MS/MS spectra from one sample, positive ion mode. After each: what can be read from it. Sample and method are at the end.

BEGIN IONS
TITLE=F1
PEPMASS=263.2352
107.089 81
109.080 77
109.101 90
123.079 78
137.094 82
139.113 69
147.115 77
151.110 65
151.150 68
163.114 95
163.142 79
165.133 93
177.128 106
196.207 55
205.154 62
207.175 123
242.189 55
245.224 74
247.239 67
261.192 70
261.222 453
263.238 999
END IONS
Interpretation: Ion formula probably C18H31O+. This scan alone may not settle the call. Retention time: 9.2 min.

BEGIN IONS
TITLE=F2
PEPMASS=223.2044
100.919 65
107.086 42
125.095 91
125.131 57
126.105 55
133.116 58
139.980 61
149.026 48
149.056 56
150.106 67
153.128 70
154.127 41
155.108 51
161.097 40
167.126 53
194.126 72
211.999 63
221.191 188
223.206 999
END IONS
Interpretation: Composition C15H27O+; not identified further. This scan alone may not settle the call. Retention time: 9.3 min.

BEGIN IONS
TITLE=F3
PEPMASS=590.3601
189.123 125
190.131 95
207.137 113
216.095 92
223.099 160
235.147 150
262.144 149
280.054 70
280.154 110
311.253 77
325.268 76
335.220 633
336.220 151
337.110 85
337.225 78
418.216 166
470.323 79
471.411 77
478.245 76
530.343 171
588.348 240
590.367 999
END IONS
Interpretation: Neutral losses: C2H4O2 to 530.343. Retention time: 9.3 min.

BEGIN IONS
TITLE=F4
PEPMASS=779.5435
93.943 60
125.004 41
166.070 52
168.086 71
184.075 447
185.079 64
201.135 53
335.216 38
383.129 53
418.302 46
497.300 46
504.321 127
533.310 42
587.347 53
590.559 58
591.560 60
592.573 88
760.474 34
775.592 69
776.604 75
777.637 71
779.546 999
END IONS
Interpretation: Tentatively the lipid PC 36:6 (C44H76NO8P, [M+H]+). The selected precursor is its M+1 isotope peak. Confidence 0.50. Retention time: 9.4 min.

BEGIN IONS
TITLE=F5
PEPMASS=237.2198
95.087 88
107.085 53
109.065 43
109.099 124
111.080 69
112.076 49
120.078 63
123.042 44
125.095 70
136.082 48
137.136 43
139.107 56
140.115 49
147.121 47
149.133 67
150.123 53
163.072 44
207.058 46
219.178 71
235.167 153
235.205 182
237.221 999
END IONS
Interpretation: Ion formula probably C16H29O+. This scan alone may not settle the call. Retention time: 9.5 min.

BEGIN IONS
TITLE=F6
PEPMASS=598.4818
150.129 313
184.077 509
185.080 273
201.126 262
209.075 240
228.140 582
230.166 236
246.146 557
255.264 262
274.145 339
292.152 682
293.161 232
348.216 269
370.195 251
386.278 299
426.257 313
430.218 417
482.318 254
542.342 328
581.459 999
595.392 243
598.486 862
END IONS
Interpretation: Neutral losses: NH3 to 581.459. Fragments with one fitting formula: 150.129 C10H16N+. Retention time: 9.5 min.

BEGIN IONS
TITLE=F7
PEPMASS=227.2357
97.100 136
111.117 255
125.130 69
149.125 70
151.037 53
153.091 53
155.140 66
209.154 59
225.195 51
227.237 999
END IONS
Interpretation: Ion formula probably C15H31O+. Retention time: 9.7 min.

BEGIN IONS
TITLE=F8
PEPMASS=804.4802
95.049 49 C6H7O+
168.079 146 C5H15NO3P+
184.073 999 C5H15NO4P+
237.088 49 C9H18O5P+
337.104 55
383.187 50
383.338 46
399.720 48
420.937 52
427.306 48 C24H43O6+
499.306 46
515.916 50
623.535 50
632.339 80 C34H51NO8P+
633.351 86
742.448 48 C42H65NO8P+
744.473 88
795.589 47
800.578 55
800.972 49
802.476 134
804.487 145 C44H71NO10P+ (precursor)
END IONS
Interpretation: Ion formula probably C44H71NO10P+. Confidence 0.58. Retention time: 9.7 min.

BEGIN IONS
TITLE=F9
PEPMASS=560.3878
133.064 37
151.075 147 C9H11O2+
161.062 41
179.071 293 C10H11O3+
181.124 59 C11H17O2+
197.080 269
215.091 32 C10H15O5+
257.105 54
259.105 28
276.120 40 C13H19NNaO4+
279.082 60
369.223 52 C18H34NaO6+
388.241 26
391.207 32 C20H32NaO6+
446.247 53
448.263 123
449.271 48
481.340 32
503.324 36
504.330 29 C27H47NNaO6+
558.374 407
560.389 999 C31H55NNaO6+ (precursor)
END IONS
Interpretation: Ion formula probably C31H55NNaO6+. Confidence 0.59. Retention time: 10.3 min.

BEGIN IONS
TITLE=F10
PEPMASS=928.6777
175.140 105
184.077 174 C12H10NO+
213.034 84
237.112 95 C13H17O4+
362.223 94
365.193 103 C27H25O+
413.269 166
474.357 999 C29H48NO4+
475.360 365
475.423 100
476.359 135
477.316 660
478.317 141
479.343 157
537.526 114 C35H69O3+
538.542 79
560.398 95
561.394 83
639.429 94
640.449 85 C39H63NO4P+
925.680 95
926.625 102
END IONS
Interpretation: Ion formula probably C55H95NO8P+. Confidence 0.58. Retention time: 10.4 min.

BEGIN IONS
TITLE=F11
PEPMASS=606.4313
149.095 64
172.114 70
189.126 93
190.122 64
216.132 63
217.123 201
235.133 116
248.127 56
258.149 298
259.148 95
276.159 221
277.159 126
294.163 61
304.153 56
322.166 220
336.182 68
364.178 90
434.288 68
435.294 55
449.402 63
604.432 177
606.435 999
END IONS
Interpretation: Fragments with one fitting formula: 172.114 C12H14N+. Candidate ion formulas, none certain: C35H60NO7+, score 0.10. Retention time: 10.6 min.

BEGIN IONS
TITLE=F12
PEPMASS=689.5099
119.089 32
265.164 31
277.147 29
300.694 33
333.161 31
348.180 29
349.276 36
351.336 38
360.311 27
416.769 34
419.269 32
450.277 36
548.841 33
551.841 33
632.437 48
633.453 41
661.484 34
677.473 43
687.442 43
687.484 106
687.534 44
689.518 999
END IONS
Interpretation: Ion formula probably C38H74O8P+. This scan alone may not settle the call. Retention time: 10.7 min.

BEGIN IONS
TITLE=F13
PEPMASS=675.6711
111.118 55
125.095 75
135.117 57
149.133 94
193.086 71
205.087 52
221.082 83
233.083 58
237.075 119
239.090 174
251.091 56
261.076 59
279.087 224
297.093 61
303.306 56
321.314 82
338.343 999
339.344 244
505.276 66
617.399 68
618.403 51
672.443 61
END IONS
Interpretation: Fragments with one fitting formula: 149.133 C11H17+, 135.117 C10H15+, 111.118 C8H15+. Retention time: 10.7 min.

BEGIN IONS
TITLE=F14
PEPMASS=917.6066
163.113 89 C11H15O+
219.175 92 C15H23O+
415.177 999 C23H27O7+
416.181 205
471.240 694 C27H35O7+
472.242 170
527.303 703 C31H43O7+
528.306 257
563.229 215 C32H35O9+
583.364 87 C35H51O7+
619.289 122 C36H43O9+
637.301 112 C36H45O10+
675.354 152 C40H51O9+
693.366 330 C40H53O10+
694.369 143
731.417 205 C44H59O9+
732.419 104
749.428 878 C44H61O10+
750.431 393
751.432 112
805.491 250 C48H69O10+
806.496 96
END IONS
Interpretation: [M+H]+ of C56H84O10; best candidate, uncertain: CC(C)(C)c1cc(CCC(=O)OCC(CO)(COC(=O)CCc2cc(C(C)(C)C)c(O)c(C(C)(C)C)c2)COC(=O)CCc2cc(C(C)(C)C)c(O)c(C(C)(C)C)c2)cc(C(C)(C)C)c1O. Confidence 0.66. Retention time: 10.8 min.
Structure candidates for C56H84O10 [M+H]+, most likely first: CC(C)(C)c1cc(CCC(=O)OCC(CO)(COC(=O)CCc2cc(C(C)(C)C)c(O)c(C(C)(C)C)c2)COC(=O)CCc2cc(C(C)(C)C)c(O)c(C(C)(C)C)c2)cc(C(C)(C)C)c1O, p=0.66; not listed, p=0.34

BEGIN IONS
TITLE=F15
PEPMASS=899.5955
219.175 999 C15H23O+
220.178 183
899.602 692 C56H83O9+ (precursor)
END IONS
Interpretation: Ion formula probably C56H83O9+. Confidence 0.67. Retention time: 10.8 min.
Structure candidates for C56H84O10 [M+H-H2O]+, most likely first: CC(C)(C)c1cc(CCC(=O)OCC(CO)(COC(=O)CCc2cc(C(C)(C)C)c(O)c(C(C)(C)C)c2)COC(=O)CCc2cc(C(C)(C)C)c(O)c(C(C)(C)C)c2)cc(C(C)(C)C)c1O, p=0.32; not listed, p=0.68

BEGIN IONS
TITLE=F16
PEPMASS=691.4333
177.093 43
187.077 32 C12H11O2+
189.089 27 C10H14NaO2+
205.087 185 C12H13O3+
207.096 38
223.096 33
233.080 83
234.083 31
251.091 400
252.095 61
269.104 58 C13H17O6+
325.163 47
407.169 29 C19H28NaO8+
519.294 120 C27H44NaO8+
520.295 34
521.291 29
579.312 53 C29H48NaO10+
631.414 153 C35H60NaO8+
632.427 44
688.475 97
689.481 106
691.439 999 C37H64NaO10+ (precursor)
END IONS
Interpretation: Ion formula probably C37H64NaO10+. Confidence 0.59. Retention time: 10.8 min.

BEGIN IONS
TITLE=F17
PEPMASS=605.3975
179.070 45 C10H11O3+
218.188 40
220.138 39
225.076 84 C11H13O5+
240.049 36
251.090 65
251.137 45
258.148 40
276.158 37
321.127 41
322.165 61
325.163 68
326.164 48
364.205 36
434.279 46
493.280 114 C25H42NaO8+
494.405 39
602.433 53
602.471 46
602.538 37
603.443 45
605.403 999 C33H58NaO8+ (precursor)
END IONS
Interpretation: C33H58NaO8+; most likely C33H58O8 as [M+Na]+. No structure assigned. This scan alone may not settle the call. Confidence 0.73. Retention time: 10.9 min.

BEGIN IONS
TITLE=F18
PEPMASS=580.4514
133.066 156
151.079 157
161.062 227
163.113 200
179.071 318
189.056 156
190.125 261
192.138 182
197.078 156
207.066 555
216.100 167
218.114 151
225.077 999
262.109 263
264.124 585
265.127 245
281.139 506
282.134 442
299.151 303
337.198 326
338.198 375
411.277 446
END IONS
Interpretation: Fragments with one fitting formula: 163.113 C11H15O+. Retention time: 11.0 min.

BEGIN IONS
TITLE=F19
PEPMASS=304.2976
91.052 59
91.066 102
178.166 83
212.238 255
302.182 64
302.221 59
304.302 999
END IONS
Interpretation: [M]+ of C21H38N; a weak lead is Benzododecinium, CCCCCCCCCCCC[N+](C)(C)Cc1ccccc1 or something close to it. Retention time: 11.1 min.

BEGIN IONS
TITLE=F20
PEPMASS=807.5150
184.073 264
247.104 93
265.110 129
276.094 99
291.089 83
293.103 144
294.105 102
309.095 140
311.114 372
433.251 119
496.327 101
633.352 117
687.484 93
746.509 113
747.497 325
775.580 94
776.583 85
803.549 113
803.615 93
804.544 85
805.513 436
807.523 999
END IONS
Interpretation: Neutral losses: C2H4O2 to 747.497. Retention time: 11.2 min.

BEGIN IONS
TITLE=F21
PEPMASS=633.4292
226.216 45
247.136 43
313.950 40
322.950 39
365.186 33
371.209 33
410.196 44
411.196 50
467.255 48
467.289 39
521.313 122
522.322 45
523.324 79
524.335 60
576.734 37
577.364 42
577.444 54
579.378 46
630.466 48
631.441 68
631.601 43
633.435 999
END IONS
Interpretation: Ion formula probably C35H62NaO8+. This scan alone may not settle the call. Retention time: 11.4 min.

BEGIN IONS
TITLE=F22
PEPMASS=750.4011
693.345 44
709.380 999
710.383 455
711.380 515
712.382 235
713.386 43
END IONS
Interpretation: Candidate ion formulas, none certain: C46H56NO8+, score 0.18. Retention time: 11.5 min.

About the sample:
Source: Tunicata
MS platform: Bruker Maxis qTOF
Preparation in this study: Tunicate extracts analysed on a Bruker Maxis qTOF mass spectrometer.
Material: tunicate extract
Method: Bruker Maxis qTOF
Setting: South Africa marine collection
Project: South African Tunicate Collection
Keywords: Tunicates
